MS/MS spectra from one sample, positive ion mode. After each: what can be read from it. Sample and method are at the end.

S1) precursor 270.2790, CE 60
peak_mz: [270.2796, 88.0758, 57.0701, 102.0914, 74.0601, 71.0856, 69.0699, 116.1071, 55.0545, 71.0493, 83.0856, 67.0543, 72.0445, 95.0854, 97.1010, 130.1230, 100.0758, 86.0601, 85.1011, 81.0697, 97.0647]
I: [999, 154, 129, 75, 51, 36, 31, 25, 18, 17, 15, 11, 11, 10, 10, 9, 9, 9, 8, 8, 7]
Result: Assigned ions: 102.0914 C5H12NO+, 88.0758 C4H10NO+, 57.0701 C4H9+. Tentatively Heptadecanamide, CCCCCCCCCCCCCCCCC(N)=O or a related isomer (C17H35NO, [M+H]+). Likely class: Fatty Acyls. Estimated probability 0.58. RT 10.8 min.
Chance of each structure for C17H35NO [M+H]+: 0.58 Heptadecanamide, CCCCCCCCCCCCCCCCC(N)=O; 0.42 something else

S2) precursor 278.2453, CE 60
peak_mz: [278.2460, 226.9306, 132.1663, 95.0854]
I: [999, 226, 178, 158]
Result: The ion is C16H33NNaO+. Another ion of the same compound would help confirm this. RT 10.6 min.

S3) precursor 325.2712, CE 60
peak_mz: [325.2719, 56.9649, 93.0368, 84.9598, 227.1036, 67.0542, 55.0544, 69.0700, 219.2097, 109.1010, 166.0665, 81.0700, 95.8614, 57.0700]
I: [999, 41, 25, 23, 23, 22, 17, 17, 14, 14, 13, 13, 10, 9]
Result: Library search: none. Formula: undetermined. Fragments with one fitting formula: 109.1010 C8H13+, 81.0700 C6H9+, 69.0700 C5H9+, 67.0542 C5H7+, 57.0700 C4H9+, 55.0544 C4H7+. RT 10.7 min.

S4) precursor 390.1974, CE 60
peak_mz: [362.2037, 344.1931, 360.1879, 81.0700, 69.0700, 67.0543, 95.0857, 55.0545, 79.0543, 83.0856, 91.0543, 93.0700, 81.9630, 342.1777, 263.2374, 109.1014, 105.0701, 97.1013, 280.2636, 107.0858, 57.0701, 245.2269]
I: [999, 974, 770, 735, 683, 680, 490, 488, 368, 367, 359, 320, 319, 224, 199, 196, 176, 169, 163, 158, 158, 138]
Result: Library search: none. Candidate ion formulas, none certain: C18H33ClN3O2S+, score 0.09. Mass differences fit CO to 362.2037, CH2O to 360.1879, CH2O2 to 344.1931. Fragments with one fitting formula: 95.0857 C7H11+, 91.0543 C7H7+, 83.0856 C6H11+, 81.0700 C6H9+, 79.0543 C6H7+, 69.0700 C5H9+, 67.0543 C5H7+, 55.0545 C4H7+. Possible markers: 91.0543 (benzyl or tropylium). RT 10.7 min.

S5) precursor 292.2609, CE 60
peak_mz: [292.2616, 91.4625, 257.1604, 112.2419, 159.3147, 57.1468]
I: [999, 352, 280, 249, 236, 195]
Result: The ion is C17H35NNaO+. Another ion of the same compound would help confirm this. Much of the strong signal is not assigned to this ion. RT 10.8 min.

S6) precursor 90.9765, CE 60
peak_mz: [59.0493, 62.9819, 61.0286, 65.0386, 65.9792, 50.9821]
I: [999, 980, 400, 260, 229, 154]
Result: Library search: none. Formula: undetermined. Mass differences fit CO to 62.9819. RT 10.6 min.

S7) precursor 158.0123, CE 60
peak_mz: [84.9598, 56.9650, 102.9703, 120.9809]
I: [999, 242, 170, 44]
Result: Probably not a sample metabolite as such: calcium adduct ion, CaC4H8NO3+. Estimated probability 0.67. RT 10.8 min.

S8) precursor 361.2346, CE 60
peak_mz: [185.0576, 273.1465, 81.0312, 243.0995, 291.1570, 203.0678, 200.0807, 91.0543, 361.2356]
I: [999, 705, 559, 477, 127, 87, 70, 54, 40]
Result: Tentatively 1,4-bis(2-tert-butylperoxypropan-2-yl)benzene, CC(C)(C)OOC(C)(C)c1ccc(C(C)(C)OOC(C)(C)C)cc1 (C20H34O4, [M+Na]+). Another ion of the same compound would help confirm this. Estimated probability 0.51. RT 10.8 min.

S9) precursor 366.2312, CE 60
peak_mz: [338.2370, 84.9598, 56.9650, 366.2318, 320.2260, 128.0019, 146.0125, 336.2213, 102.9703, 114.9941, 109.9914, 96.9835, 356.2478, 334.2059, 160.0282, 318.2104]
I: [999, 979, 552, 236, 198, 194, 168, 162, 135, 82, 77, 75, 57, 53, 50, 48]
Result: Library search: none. Formula: undetermined. Mass differences fit CO to 338.2370, CH2O to 336.2213, CH2O2 to 320.2260. RT 10.7 min.

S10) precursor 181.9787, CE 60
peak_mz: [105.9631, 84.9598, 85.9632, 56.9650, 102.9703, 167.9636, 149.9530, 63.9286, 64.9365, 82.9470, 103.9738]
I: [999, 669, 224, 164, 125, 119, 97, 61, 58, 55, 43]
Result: Reads as inorganic or metal-containing ion. Estimated probability 0.80. RT 10.6 min.

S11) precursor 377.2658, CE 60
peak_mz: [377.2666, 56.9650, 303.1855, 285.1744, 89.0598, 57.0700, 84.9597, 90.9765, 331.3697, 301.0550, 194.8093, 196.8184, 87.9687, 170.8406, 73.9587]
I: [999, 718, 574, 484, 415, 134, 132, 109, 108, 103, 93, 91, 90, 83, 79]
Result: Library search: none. Formula: undetermined. Fragments with one fitting formula: 89.0598 C4H9O2+, 57.0700 C4H9+. Possible markers: 89.0598 (polyethylene glycol unit). RT 10.6 min.

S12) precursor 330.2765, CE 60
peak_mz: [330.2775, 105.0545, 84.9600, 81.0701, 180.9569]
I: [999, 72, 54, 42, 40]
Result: A weak lead: FA 20:2 amide, C20H37NO, [M+Na]+. Another ion of the same compound would help confirm this. Estimated probability 0.55. RT 10.8 min.

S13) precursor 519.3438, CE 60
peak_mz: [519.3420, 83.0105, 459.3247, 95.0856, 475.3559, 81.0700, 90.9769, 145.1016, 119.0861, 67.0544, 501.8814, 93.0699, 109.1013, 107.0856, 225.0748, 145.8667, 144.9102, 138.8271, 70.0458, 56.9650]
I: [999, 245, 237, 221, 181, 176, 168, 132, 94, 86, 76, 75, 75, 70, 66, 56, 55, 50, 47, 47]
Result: Ion formula probably C32H48NaO4+. Estimated probability 0.55. RT 10.7 min.

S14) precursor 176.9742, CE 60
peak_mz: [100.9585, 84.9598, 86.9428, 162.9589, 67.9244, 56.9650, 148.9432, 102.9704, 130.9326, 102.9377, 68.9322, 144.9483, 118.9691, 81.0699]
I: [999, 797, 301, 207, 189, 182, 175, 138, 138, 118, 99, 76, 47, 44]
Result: Reads as inorganic or metal-containing ion. Estimated probability 0.80. RT 10.7 min.

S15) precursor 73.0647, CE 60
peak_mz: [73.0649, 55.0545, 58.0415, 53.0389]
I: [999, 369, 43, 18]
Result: Likely formula C4H8O ([M+H]+, ion C4H9O+). Likely class: Organooxygen compounds. Estimated probability 0.95. RT 10.8 min.
Chance of each structure for C4H8O [M+H]+: 0.33 Butanone, CCC(C)=O; 0.11 2-methylpropanal, CC(C)C=O; 0.56 something else

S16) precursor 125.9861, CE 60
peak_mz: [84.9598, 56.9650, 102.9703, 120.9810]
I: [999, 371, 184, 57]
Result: Probably not a sample metabolite as such: calcium adduct ion, CaC3H4NO2+. Estimated probability 0.65. RT 10.8 min.

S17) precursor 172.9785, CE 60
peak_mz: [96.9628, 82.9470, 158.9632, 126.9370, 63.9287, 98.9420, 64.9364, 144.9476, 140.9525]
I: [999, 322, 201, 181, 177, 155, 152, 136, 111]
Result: Reads as inorganic or metal-containing ion. Estimated probability 0.80. RT 10.6 min.

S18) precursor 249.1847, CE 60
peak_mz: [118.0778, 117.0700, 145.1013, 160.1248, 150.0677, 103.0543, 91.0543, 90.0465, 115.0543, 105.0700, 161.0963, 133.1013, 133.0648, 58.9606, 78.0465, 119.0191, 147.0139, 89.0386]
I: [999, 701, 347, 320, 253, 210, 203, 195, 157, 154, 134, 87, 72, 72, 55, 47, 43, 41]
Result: Main product ions: 145.1013 C11H13+, 117.0700 C9H9+. Likely formula C16H24O2 ([M+H]+, ion C16H25O2+). Estimated probability 0.71. RT 10.8 min.

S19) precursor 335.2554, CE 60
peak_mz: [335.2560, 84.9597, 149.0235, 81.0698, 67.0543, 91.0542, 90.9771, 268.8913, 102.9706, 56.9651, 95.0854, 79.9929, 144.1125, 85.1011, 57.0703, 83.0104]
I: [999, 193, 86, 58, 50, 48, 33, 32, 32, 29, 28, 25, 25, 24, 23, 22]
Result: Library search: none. Formula: undetermined. Fragments with one fitting formula: 95.0854 C7H11+, 91.0542 C7H7+, 85.1011 C6H13+, 81.0698 C6H9+, 67.0543 C5H7+, 57.0703 C4H9+. Possible markers: 91.0542 (benzyl or tropylium). RT 10.7 min.

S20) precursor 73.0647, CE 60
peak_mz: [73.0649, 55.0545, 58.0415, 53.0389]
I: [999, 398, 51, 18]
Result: Likely formula C4H8O ([M+H]+, ion C4H9O+). Likely class: Organooxygen compounds. Estimated probability 0.95. RT 10.6 min.
Chance of each structure for C4H8O [M+H]+: 0.33 Butanone, CCC(C)=O; 0.11 2-methylpropanal, CC(C)C=O; 0.56 something else

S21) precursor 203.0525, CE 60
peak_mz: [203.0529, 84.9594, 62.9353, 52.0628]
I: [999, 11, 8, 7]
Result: Ion formula probably C6H12NaO6+. This scan alone may not settle the call. RT 10.8 min.

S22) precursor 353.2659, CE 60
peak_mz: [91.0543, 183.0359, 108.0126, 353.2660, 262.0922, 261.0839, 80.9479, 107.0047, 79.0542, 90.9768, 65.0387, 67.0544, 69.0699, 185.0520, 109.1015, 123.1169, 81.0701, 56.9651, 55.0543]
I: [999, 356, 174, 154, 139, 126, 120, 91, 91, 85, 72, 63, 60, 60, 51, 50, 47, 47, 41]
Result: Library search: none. Formula: undetermined. Fragments with one fitting formula: 109.1015 C8H13+, 91.0543 C7H7+, 79.0542 C6H7+, 69.0699 C5H9+, 67.0544 C5H7+, 65.0387 C5H5+. Possible markers: 91.0543 (benzyl or tropylium). RT 10.7 min.

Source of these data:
Source: Cormus domestica
Mass spectrometer: Thermo Q Exactive Orbitrap
Study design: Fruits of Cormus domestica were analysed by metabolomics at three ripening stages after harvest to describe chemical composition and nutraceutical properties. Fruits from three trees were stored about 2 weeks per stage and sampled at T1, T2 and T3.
Method: positive mode, data-dependent top5 MS2
Time: T2 (ripening stage 2)
Material: fruit
Extract: ethanol:water 4:1
Sample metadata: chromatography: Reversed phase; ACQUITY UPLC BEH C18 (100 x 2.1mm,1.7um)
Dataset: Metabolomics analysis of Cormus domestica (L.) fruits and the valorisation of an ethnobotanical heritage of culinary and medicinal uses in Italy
